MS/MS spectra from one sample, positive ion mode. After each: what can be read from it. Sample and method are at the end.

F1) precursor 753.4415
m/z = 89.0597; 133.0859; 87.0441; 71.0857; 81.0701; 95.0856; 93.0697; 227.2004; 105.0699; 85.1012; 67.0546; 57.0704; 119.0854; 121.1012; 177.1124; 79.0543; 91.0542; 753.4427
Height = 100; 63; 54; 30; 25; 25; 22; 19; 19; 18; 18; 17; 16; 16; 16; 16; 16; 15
annotation = C4H9O2+; -; C4H7O2+; C5H11+; C6H9+; C7H11+; C7H9+; C14H27O2+; C8H9+; C6H13+; C5H7+; C4H9+; C9H11+; C9H13+; C8H17O4+; C6H7+; C7H7+; C40H65O13+ (precursor)
Annotation?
Ion formula probably C40H65O13+. Confidence 0.57. Retention time: 7.6 min.

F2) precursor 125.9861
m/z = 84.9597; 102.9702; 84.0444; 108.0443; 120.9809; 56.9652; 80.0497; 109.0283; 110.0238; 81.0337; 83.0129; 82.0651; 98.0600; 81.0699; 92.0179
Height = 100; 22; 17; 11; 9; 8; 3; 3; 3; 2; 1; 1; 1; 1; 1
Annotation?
Probably not a sample metabolite as such: calcium adduct ion, CaC3H4NO2+. Confidence 0.65. Retention time: 7.6 min.

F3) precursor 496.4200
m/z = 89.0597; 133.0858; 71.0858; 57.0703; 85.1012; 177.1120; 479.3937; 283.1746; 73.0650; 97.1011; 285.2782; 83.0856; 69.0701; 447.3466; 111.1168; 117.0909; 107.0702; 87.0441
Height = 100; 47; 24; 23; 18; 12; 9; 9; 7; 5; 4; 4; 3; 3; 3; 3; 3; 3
annotation = -; -; C5H11+; C4H9+; C6H13+; -; C26H55O7+; C12H27O7+; C4H9O+; C7H13+; -; C6H11+; -; -; -; -; -; -
What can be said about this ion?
Tentatively 3,6,9,12,15,18-Hexaoxadotriacontan-1-ol, CCCCCCCCCCCCCCOCCOCCOCCOCCOCCOCCO or a related isomer (C26H54O7, [M+NH4]+). Likely class: Organooxygen compounds. Confidence 0.58. Retention time: 7.7 min.
Candidates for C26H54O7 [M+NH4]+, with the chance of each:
- 3,6,9,12,15,18-Hexaoxadotriacontan-1-ol, CCCCCCCCCCCCCCOCCOCCOCCOCCOCCOCCO, p=58%
- not listed, p=42%

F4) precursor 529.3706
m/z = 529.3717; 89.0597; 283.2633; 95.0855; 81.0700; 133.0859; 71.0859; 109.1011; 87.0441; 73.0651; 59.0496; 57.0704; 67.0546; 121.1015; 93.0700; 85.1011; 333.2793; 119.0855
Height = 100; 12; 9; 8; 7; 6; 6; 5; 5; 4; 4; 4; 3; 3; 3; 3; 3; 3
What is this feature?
By mass alone: 121.1015 C9H13+, 119.0855 C9H11+, 109.1011 C8H13+, 95.0855 C7H11+, 93.0700 C7H9+, 89.0597 C4H9O2+, 87.0441 C4H7O2+, 85.1011 C6H13+, 81.0700 C6H9+, 73.0651 C4H9O+, 71.0859 C5H11+, 67.0546 C5H7+, 59.0496 C3H7O+, 57.0704 C4H9+. Commonly read as 89.0597 (polyethylene glycol unit), though other structures fit. Tentative formulas, best first: C29H53O8+, score 0.29. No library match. Retention time: 7.7 min.

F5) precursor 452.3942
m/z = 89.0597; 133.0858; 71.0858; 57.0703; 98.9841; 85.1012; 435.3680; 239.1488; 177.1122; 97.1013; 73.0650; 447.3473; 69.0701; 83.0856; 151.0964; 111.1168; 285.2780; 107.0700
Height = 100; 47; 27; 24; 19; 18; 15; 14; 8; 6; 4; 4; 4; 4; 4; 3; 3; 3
annotation = -; -; C5H11+; C4H9+; -; C6H13+; C24H51O6+; C10H23O6+; -; C7H13+; C4H9O+; -; -; -; -; -; -; -
What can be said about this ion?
Tentatively CCCCCCCCCCCCCCOCCOCCOCCOCCOCCO or a related isomer (C24H50O6, [M+NH4]+). Confidence 0.55. Retention time: 7.7 min.
Candidates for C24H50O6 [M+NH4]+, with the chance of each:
- CCCCCCCCCCCCCCOCCOCCOCCOCCOCCO, p=55%
- not listed, p=45%

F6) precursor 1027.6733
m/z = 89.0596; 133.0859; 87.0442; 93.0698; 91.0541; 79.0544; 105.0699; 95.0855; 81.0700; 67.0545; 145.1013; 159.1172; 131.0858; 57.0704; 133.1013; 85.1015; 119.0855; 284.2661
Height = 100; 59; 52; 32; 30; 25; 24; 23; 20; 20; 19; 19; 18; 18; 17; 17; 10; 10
annotation = C4H9O2+; -; C4H7O2+; C7H9+; C7H7+; C6H7+; C8H9+; C7H11+; C6H9+; C5H7+; C11H13+; C12H15+; C10H11+; C4H9+; -; C6H13+; C9H11+; -
Annotation?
Ion C50H100NaO19+, likely [M+Na]+ of C50H100O19; structure open. Another ion of the same compound would help confirm this. Confidence 0.84. Retention time: 7.7 min.

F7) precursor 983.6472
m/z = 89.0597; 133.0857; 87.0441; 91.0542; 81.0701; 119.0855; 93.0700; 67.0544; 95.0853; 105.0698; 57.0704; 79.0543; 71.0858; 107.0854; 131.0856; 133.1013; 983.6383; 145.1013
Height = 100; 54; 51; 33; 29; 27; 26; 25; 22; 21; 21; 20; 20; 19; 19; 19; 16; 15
annotation = C4H9O2+; -; C4H7O2+; C7H7+; C6H9+; C9H11+; C7H9+; C5H7+; C7H11+; C8H9+; C4H9+; C6H7+; C5H11+; C8H11+; C10H11+; -; C48H96NaO18+ (precursor); C11H13+
Which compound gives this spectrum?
Ion C48H96NaO18+, likely [M+Na]+ of C48H96O18; structure open. Another ion of the same compound would help confirm this. Confidence 0.86. Retention time: 7.8 min.

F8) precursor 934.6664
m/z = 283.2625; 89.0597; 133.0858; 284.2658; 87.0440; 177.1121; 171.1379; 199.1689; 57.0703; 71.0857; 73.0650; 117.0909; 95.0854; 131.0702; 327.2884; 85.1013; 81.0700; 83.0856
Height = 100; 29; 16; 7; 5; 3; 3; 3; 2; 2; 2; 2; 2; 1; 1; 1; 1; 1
annotation = C18H35O2+; C4H9O2+; -; -; C4H7O2+; -; -; -; -; -; -; -; -; -; -; -; -; -
Which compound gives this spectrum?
[M+NH4]+ of C46H92O17; probably CCCCCCCCCCCCCCCC(=O)OCCOCCOCCOCCOCCOCCOCCOCCOCCOCCOCCOCCOCCOCCOCCO or a near isomer. Confidence 0.71. Retention time: 7.8 min.
Candidates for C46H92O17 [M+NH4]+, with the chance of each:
- CCCCCCCCCCCCCCCC(=O)OCCOCCOCCOCCOCCOCCOCCOCCOCCOCCOCCOCCOCCOCCOCCO, p=71%
- not listed, p=29%

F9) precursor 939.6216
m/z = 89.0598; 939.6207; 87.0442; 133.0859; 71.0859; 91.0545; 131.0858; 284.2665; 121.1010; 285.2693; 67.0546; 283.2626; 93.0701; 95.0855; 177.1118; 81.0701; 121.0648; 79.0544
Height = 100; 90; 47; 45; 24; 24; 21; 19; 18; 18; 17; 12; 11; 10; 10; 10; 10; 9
annotation = C4H9O2+; C46H92NaO17+ (precursor); C4H7O2+; -; C5H11+; C7H7+; C10H11+; -; C9H13+; -; C5H7+; C18H35O2+; C7H9+; C7H11+; C8H17O4+; C6H9+; C8H9O+; C6H7+
Annotation?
Tentatively CCCCCCCCCCCCCCCC(=O)OCCOCCOCCOCCOCCOCCOCCOCCOCCOCCOCCOCCOCCOCCOCCO or a related isomer (C46H92O17, [M+Na]+). Likely class: Fatty Acyls. Another ion of the same compound would help confirm this. Confidence 0.66. Retention time: 7.8 min.

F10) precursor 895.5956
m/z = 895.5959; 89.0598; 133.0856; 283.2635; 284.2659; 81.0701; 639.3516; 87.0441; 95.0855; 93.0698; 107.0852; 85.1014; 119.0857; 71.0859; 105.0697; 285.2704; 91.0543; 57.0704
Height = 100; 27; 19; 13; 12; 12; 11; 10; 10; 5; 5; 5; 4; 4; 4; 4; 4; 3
annotation = C44H88NaO16+ (precursor); C4H9O2+; -; C18H35O2+; -; C6H9+; -; C4H7O2+; C7H11+; C7H9+; C8H11+; C6H13+; C9H11+; C5H11+; C8H9+; -; C7H7+; C4H9+
What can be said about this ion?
Tentatively CCCCCCCCCCCCCCCC(=O)OCCOCCOCCOCCOCCOCCOCCOCCOCCOCCOCCOCCOCCOCCO or a related isomer (C44H88O16, [M+Na]+). Another ion of the same compound would help confirm this. Confidence 0.56. Retention time: 7.8 min.

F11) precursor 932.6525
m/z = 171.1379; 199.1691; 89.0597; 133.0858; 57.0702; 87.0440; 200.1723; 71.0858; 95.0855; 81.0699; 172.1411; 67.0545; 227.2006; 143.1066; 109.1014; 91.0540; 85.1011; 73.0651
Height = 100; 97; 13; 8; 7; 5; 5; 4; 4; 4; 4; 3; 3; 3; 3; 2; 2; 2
annotation = C10H19O2+; C12H23O2+; C4H9O2+; -; C4H9+; C4H7O2+; -; C5H11+; C7H11+; -; -; -; -; -; -; -; -; -
Best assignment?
Ion formula probably C46H94NO17+. Confidence 0.56. Retention time: 7.8 min.
Candidates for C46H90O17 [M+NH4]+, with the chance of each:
- CCCCCCCCCC(=O)OCCOCCOCCOCCOCCOCCOCCOCCOCCOCCOCCOCCOCCOCCOC(=O)CCCCCCC (in silico), p=8%
- CCCCCCCCCC(=O)OCCOCCOCCOCCOCCOCCOCCOCCOCCOCCOCCOCCOCCOCCOC(=O)C(CC)CCCC (in silico), p=4%
- not listed, p=88%

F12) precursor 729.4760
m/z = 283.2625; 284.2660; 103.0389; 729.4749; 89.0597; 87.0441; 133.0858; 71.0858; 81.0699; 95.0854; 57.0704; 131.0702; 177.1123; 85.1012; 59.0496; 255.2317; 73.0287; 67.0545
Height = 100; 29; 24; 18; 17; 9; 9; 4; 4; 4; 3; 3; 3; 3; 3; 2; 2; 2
annotation = C18H35O2+; -; C4H7O3+; C37H70NaO12+ (precursor); C4H9O2+; C4H7O2+; -; C5H11+; -; -; -; -; -; -; -; -; -; -
What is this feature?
Ion C37H70NaO12+, likely [M+Na]+ of C37H70O12; structure open. Another ion of the same compound would help confirm this. Confidence 0.81. Retention time: 7.8 min.

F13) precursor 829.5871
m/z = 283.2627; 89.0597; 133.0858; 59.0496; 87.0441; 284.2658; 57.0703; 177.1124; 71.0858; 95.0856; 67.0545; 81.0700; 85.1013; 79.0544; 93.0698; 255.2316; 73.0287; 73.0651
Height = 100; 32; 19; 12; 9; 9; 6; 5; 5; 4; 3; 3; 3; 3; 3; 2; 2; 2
annotation = C18H35O2+; C4H9O2+; -; C3H7O+; C4H7O2+; -; C4H9+; C8H17O4+; C5H11+; -; -; -; -; -; -; -; -; -
What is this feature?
Tentatively CCCCCCCCCCCCCCCC(=O)OCCOCCOCCOCCOCCOCCOCCOCCOCCOCCOCCOCCOCCO or a related isomer (C42H84O15, [M+H]+). Confidence 0.64. Retention time: 7.8 min.
Candidates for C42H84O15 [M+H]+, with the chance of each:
- CCCCCCCCCCCCCCCC(=O)OCCOCCOCCOCCOCCOCCOCCOCCOCCOCCOCCOCCOCCO, p=64%
- not listed, p=36%

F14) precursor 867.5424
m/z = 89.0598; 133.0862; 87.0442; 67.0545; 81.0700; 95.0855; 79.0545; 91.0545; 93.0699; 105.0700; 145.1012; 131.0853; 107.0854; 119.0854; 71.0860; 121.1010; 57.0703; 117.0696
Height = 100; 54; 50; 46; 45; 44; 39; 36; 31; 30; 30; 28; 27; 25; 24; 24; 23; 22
annotation = C4H9O2+; -; C4H7O2+; C5H7+; C6H9+; C7H11+; C6H7+; C7H7+; C7H9+; C8H9+; C11H13+; C10H11+; C8H11+; C9H11+; C5H11+; C9H13+; C4H9+; C9H9+
Annotation?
Tentatively CCCCCCCCCCCCCCCC(=O)OCCOCCOCCOCCOCCOCCOCCOCCOCCOCCOCCOCCOCCO or a related isomer (C42H84O15, [M+K]+). Another ion of the same compound would help confirm this. Confidence 0.57. Retention time: 7.9 min.

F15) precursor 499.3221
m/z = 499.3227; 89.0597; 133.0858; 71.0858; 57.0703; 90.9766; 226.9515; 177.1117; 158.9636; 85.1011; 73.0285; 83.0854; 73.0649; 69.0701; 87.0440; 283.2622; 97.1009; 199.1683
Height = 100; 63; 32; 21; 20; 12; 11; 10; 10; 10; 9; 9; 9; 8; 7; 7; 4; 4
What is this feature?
By mass alone: 97.1009 C7H13+, 89.0597 C4H9O2+, 87.0440 C4H7O2+, 85.1011 C6H13+, 83.0854 C6H11+, 73.0649 C4H9O+, 73.0285 C3H5O2+, 71.0858 C5H11+, 69.0701 C5H9+, 57.0703 C4H9+. Commonly read as 89.0597 (polyethylene glycol unit), though other structures fit. No formula scored well. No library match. Retention time: 7.9 min.

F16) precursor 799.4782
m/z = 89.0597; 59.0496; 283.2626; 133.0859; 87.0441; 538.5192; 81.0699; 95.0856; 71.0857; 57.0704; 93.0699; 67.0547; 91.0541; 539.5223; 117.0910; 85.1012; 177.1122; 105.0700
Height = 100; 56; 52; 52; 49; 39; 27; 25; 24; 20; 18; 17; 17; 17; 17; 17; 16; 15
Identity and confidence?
By mass alone: 117.0910 C6H13O2+, 105.0700 C8H9+, 95.0856 C7H11+, 93.0699 C7H9+, 91.0541 C7H7+, 89.0597 C4H9O2+, 87.0441 C4H7O2+, 85.1012 C6H13+, 81.0699 C6H9+, 71.0857 C5H11+, 67.0547 C5H7+, 59.0496 C3H7O+, 57.0704 C4H9+. Commonly read as 91.0541 (benzyl or tropylium), 89.0597 (polyethylene glycol unit), though other structures fit. No formula scored well. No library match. Retention time: 7.9 min.

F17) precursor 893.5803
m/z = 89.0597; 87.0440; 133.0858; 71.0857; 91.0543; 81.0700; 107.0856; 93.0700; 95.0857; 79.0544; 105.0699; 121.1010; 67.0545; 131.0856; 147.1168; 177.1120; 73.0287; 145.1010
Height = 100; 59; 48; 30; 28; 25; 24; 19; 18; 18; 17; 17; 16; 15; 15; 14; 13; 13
annotation = C4H9O2+; C4H7O2+; -; C5H11+; C7H7+; C6H9+; C8H11+; C7H9+; C7H11+; C6H7+; C8H9+; C9H13+; C5H7+; C10H11+; C11H15+; C8H17O4+; C3H5O2+; C11H13+
Which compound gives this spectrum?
Ion formula probably C44H86NaO16+. Another ion of the same compound would help confirm this. Confidence 0.74. Retention time: 7.9 min.

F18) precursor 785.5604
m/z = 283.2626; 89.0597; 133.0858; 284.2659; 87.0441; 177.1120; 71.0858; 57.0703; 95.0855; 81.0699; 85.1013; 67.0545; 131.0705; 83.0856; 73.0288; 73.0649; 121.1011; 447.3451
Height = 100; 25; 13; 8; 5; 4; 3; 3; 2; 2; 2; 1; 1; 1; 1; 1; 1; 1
annotation = C18H35O2+; C4H9O2+; -; -; C4H7O2+; -; -; -; -; -; -; -; -; -; -; -; -; -
Identity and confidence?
[M+H]+ of C40H80O14; probably CCCCCCCCCCCCCCCC(=O)OCCOCCOCCOCCOCCOCCOCCOCCOCCOCCOCCOCCO or a near isomer. Confidence 0.72. Retention time: 7.9 min.
Candidates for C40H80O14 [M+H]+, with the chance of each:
- CCCCCCCCCCCCCCCC(=O)OCCOCCOCCOCCOCCOCCOCCOCCOCCOCCOCCOCCO, p=72%
- not listed, p=28%

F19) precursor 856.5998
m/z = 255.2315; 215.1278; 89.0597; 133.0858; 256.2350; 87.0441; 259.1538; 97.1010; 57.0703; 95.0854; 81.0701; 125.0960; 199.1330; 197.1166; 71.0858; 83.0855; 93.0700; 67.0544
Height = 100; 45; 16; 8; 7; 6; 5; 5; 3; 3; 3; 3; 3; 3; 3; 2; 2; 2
annotation = C16H31O2+; C11H19O4+; C4H9O2+; -; -; C4H7O2+; C13H23O5+; C7H13+; -; -; -; -; -; -; -; -; -; -
Identity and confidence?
Ion C43H86NO15+, likely [M+NH4]+ of C43H82O15; structure open. Confidence 0.87. Retention time: 7.9 min.
Candidates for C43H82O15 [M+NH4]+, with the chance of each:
- CCCCCCCCCCCCCC(=O)OCCOCCOCCOCCOCCOCCOCCOCCOCCOCCOC(=O)CCCCCCCC(=O)O (in silico), p=13%
- not listed, p=87%

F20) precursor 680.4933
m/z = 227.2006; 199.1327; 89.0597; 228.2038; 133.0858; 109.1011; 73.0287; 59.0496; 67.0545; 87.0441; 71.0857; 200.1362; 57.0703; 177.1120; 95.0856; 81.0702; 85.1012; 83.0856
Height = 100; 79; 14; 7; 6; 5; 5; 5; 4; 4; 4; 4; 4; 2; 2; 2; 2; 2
annotation = C14H27O2+; C11H19O3+; C4H9O2+; -; -; C8H13+; C3H5O2+; C3H7O+; C5H7+; C4H7O2+; C5H11+; -; -; -; -; -; -; -
Best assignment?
Ion C35H70NO11+, likely [M+NH4]+ of C35H66O11; structure open. Confidence 0.77. Retention time: 7.9 min.

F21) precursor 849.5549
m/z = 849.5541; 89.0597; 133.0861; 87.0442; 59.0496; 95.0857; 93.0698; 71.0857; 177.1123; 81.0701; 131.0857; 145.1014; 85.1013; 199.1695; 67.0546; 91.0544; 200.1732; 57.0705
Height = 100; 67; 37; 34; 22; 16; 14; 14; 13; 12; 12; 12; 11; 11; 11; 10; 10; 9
annotation = C42H82NaO15+ (precursor); C4H9O2+; -; C4H7O2+; C3H7O+; C7H11+; C7H9+; C5H11+; C8H17O4+; C6H9+; C10H11+; C11H13+; C6H13+; C12H23O2+; C5H7+; C7H7+; -; C4H9+
Annotation?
Tentatively CCCCCCCCCC(=O)OCCOCCOCCOCCOCCOCCOCCOCCOCCOCCOCCOCCOC(=O)CCCCCCC or a related isomer (C42H82O15, [M+Na]+). Another ion of the same compound would help confirm this. Confidence 0.51. Retention time: 7.9 min.

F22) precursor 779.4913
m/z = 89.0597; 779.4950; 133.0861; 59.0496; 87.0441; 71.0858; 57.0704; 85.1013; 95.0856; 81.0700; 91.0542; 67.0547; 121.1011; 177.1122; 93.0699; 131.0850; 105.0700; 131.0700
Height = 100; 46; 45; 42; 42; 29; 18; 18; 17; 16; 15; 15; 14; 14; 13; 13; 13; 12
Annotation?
By mass alone: 131.0850 C10H11+, 121.1011 C9H13+, 105.0700 C8H9+, 95.0856 C7H11+, 93.0699 C7H9+, 91.0542 C7H7+, 89.0597 C4H9O2+, 87.0441 C4H7O2+, 85.1013 C6H13+, 81.0700 C6H9+, 71.0858 C5H11+, 67.0547 C5H7+, 59.0496 C3H7O+, 57.0704 C4H9+. Commonly read as 89.0597 (polyethylene glycol unit), though other structures fit. No formula scored well. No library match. Retention time: 7.9 min.

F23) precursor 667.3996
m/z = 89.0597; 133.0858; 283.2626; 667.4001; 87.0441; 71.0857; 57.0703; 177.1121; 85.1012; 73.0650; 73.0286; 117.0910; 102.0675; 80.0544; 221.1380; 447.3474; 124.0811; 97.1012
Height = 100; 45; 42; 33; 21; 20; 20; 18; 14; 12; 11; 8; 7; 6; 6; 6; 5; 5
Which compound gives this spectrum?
By mass alone: 89.0597 C4H9O2+, 87.0441 C4H7O2+, 85.1012 C6H13+, 73.0650 C4H9O+, 73.0286 C3H5O2+, 71.0857 C5H11+, 57.0703 C4H9+. Commonly read as 89.0597 (polyethylene glycol unit), though other structures fit. No formula scored well. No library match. Retention time: 7.9 min.

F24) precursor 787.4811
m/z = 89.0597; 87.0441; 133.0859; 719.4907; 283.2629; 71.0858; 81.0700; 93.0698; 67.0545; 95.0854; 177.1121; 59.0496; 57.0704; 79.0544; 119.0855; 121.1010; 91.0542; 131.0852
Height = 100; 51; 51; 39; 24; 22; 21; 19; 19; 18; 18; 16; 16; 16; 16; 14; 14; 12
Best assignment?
By mass alone: 131.0852 C10H11+, 121.1010 C9H13+, 119.0855 C9H11+, 95.0854 C7H11+, 93.0698 C7H9+, 91.0542 C7H7+, 89.0597 C4H9O2+, 87.0441 C4H7O2+, 81.0700 C6H9+, 79.0544 C6H7+, 71.0858 C5H11+, 67.0545 C5H7+, 59.0496 C3H7O+, 57.0704 C4H9+. Commonly read as 89.0597 (polyethylene glycol unit), though other structures fit. No formula scored well. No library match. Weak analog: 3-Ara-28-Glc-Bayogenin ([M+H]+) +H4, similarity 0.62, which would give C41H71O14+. Retention time: 7.9 min.

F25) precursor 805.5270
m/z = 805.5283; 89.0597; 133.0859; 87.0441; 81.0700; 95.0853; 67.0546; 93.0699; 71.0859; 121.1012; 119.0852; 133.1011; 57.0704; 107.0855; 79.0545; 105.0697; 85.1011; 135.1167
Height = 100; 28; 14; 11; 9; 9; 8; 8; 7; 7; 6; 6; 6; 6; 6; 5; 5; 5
annotation = C40H78NaO14+ (precursor); C4H9O2+; -; C4H7O2+; C6H9+; C7H11+; C5H7+; C7H9+; C5H11+; C9H13+; C9H11+; -; C4H9+; C8H11+; C6H7+; C8H9+; C6H13+; C10H15+
What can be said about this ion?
Ion C40H78NaO14+, likely [M+Na]+ of C40H78O14; structure open. Another ion of the same compound would help confirm this. Confidence 0.83. Retention time: 7.9 min.

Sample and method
Species: Homo sapiens
MS platform: Q Exactive
Study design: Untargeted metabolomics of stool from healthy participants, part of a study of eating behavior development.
Method: C18 RP-UHPLC, Q Exactive, positive mode
Extract: ethanol-water (9:1)
Clinical group: healthy
Material: stool
Title: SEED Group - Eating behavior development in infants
